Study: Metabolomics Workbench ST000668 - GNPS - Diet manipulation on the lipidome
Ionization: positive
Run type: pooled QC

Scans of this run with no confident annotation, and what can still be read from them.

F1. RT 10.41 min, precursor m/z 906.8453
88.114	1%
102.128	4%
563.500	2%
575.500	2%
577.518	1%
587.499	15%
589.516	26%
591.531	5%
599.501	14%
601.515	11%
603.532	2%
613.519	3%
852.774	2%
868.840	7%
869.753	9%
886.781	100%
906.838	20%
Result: Best ion formula, uncertain: C57H112NO6+. Much of the strong signal is not assigned to this ion.

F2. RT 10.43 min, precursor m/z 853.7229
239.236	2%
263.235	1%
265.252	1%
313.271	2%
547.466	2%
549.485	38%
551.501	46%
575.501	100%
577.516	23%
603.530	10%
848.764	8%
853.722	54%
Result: Best ion formula, uncertain: C53H98NaO6+. Confidence 0.69.

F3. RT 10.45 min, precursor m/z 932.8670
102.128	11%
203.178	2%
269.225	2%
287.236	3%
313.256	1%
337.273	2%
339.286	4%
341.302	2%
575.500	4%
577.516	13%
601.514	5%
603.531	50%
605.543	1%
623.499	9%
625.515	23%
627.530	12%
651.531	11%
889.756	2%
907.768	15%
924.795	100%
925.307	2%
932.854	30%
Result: Composition C59H114NO6+; not identified further. Much of the strong signal is not assigned to this ion.

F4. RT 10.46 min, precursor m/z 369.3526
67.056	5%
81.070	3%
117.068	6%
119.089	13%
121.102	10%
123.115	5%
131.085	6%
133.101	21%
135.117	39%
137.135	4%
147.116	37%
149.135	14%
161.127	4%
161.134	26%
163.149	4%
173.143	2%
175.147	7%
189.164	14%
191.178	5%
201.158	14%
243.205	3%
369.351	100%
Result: Best ion formula, uncertain: C27H45+. Confidence 0.75.
Peak assignments: m/z 369.351 C27H45+ (precursor); m/z 189.164 C14H21+; m/z 175.147 C13H19+; m/z 147.116 C11H15+; m/z 135.117 C10H15+; m/z 133.101 C10H13+; m/z 131.085 C10H11+; m/z 81.070 C6H9+

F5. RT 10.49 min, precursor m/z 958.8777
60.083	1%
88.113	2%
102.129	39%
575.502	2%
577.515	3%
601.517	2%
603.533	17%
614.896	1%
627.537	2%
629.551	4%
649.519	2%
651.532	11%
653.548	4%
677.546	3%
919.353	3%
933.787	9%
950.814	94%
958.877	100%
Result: Best ion formula, uncertain: C61H116NO6+.

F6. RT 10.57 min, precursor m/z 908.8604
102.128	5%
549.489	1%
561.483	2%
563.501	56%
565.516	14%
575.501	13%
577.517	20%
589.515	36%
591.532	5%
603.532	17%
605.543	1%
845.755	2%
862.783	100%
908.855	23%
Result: Composition C57H114NO6+; not identified further. Much of the strong signal is not assigned to this ion.

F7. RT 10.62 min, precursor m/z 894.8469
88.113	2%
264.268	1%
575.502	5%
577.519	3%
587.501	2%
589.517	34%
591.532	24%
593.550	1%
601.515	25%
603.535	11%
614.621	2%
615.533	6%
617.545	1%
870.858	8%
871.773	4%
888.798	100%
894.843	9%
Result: Composition C56H112NO6+; not identified further. This scan alone may not settle the call. Much of the strong signal is not assigned to this ion.

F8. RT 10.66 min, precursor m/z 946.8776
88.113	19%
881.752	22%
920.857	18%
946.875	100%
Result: Best ion formula, uncertain: C60H116NO6+. This scan alone may not settle the call.

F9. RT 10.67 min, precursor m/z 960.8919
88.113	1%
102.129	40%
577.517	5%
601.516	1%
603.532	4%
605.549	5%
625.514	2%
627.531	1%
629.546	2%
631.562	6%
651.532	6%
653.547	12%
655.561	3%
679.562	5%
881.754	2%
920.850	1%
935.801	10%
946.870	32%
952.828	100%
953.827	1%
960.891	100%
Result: Best ion formula, uncertain: C61H118NO6+.

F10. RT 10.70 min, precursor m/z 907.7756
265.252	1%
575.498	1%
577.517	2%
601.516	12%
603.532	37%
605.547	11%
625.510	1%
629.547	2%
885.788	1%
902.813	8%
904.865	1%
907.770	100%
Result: Best ion formula, uncertain: C57H104NaO6+. Confidence 0.50.

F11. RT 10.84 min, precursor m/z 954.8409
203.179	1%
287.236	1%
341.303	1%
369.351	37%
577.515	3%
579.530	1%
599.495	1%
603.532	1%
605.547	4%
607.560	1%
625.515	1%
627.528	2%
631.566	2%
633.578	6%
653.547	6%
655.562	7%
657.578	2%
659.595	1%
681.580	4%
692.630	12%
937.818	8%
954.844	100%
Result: Best ion formula, uncertain: C61H112NO6+.
Peak assignments: m/z 954.844 C61H112NO6+ (precursor); m/z 937.818 C61H109O6+; m/z 681.580 C45H77O4+; m/z 657.578 C43H77O4+; m/z 655.562 C43H75O4+; m/z 653.547 C43H73O4+; m/z 633.578 C41H77O4+; m/z 631.566 C41H75O4+; m/z 605.547 C39H73O4+; m/z 577.515 C37H69O4+; m/z 369.351 C27H45+

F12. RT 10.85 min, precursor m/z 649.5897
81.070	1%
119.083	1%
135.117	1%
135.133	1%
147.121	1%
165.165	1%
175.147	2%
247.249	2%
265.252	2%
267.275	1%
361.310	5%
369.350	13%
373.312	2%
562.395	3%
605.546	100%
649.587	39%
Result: Composition C45H77O2+; not identified further. This scan alone may not settle the call. Much of the strong signal is not assigned to this ion.

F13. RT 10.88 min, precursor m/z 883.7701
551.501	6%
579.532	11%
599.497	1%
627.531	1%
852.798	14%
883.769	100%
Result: Composition C55H104NaO6+; not identified further. Class: Glycerolipids. This ion alone may not settle the call. Confidence 0.98.
Peak assignments: m/z 883.769 C55H104NaO6+ (precursor); m/z 627.531 C39H72NaO4+

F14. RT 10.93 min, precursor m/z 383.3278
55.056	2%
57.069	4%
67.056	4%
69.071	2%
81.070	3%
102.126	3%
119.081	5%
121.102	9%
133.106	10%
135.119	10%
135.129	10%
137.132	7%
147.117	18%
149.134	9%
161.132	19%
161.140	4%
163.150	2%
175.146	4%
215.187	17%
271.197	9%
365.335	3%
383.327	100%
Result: Low-mass fragments fit 161.140 C6H17N4O+, 161.132 C12H17+, 147.117 C11H15+, 137.132 C10H17+, 81.070 C6H9+, 69.071 C5H9+, 57.069 C4H9+.

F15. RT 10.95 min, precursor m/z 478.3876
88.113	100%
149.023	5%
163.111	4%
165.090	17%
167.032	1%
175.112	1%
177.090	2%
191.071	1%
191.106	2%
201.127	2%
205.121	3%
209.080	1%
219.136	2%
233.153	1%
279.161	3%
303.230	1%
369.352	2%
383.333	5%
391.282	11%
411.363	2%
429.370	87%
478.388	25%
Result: Best ion formula, uncertain: C29H52NO4+. Confidence 0.59.
Peak assignments: m/z 478.388 C29H52NO4+ (precursor); m/z 391.282 C24H39O4+; m/z 383.333 C27H43O+; m/z 165.090 C10H13O2+; m/z 149.023 C8H5O3+; m/z 88.113 C5H14N+

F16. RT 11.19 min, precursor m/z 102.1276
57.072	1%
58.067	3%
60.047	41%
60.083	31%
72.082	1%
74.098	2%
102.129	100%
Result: Best ion formula, uncertain: C6H16N+.

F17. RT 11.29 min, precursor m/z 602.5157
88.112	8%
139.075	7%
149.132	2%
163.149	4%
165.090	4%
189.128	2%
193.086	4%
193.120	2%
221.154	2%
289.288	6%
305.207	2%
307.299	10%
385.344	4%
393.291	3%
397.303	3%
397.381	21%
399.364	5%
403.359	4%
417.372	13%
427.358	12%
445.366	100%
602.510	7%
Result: Candidate ion formulas, none certain: C38H68NO4+ (88% of fragment height). Under C38H68NO4+: fragments: 445.366 C29H49O3+, 427.358 C29H47O2+, 417.372 C28H49O2+, 399.364 C28H47O+, 397.381 C29H49+, 307.299 C21H39O+, 289.288 C21H37+, 193.086 C11H13O3+, 165.090 C10H13O2+, 139.075 C8H11O2+.

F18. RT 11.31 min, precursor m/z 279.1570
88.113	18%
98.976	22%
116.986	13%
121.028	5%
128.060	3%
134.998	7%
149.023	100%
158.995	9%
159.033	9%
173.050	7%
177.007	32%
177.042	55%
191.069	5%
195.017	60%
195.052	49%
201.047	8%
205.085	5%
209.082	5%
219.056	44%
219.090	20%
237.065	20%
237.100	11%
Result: Ion C16H23O4+, likely [M+H]+ of C16H22O4; structure open. Much of the strong signal is not assigned to this ion.

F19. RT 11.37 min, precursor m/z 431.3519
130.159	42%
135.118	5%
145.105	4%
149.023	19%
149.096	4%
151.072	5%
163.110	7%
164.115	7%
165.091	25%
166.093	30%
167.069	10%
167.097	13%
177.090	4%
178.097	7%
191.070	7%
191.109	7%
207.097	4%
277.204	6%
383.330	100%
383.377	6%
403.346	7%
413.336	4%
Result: Best ion formula, uncertain: C28H47O3+. Confidence 0.89.
Peak assignments: m/z 383.330 C27H43O+; m/z 191.070 C11H11O3+; m/z 177.090 C11H13O2+; m/z 167.069 C9H11O3+; m/z 165.091 C10H13O2+; m/z 149.023 C8H5O3+; m/z 135.118 C10H15+

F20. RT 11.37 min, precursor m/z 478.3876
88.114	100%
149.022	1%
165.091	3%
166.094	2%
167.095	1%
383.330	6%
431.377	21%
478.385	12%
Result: Best ion formula, uncertain: C29H52NO4+. This scan alone may not settle the call.

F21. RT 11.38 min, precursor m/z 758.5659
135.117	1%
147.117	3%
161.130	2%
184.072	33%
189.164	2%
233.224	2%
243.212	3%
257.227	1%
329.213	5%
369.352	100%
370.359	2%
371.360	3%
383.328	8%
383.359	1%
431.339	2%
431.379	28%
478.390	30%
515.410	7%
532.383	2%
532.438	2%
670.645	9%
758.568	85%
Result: Best ion formula, uncertain: C42H81NO8P+. Confidence 0.75.
Peak assignments: m/z 758.568 C42H81NO8P+ (precursor); m/z 478.390 C29H52NO4+; m/z 383.328 C27H43O+; m/z 369.352 C27H45+; m/z 184.072 C5H15NO4P+

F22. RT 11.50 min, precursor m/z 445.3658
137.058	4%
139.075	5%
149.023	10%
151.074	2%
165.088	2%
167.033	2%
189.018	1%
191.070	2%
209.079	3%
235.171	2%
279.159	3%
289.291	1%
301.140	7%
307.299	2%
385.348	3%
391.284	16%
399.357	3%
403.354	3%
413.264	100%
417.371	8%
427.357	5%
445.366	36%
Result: Best ion formula, uncertain: C29H49O3+. This scan alone may not settle the call. Much of the strong signal is not assigned to this ion.
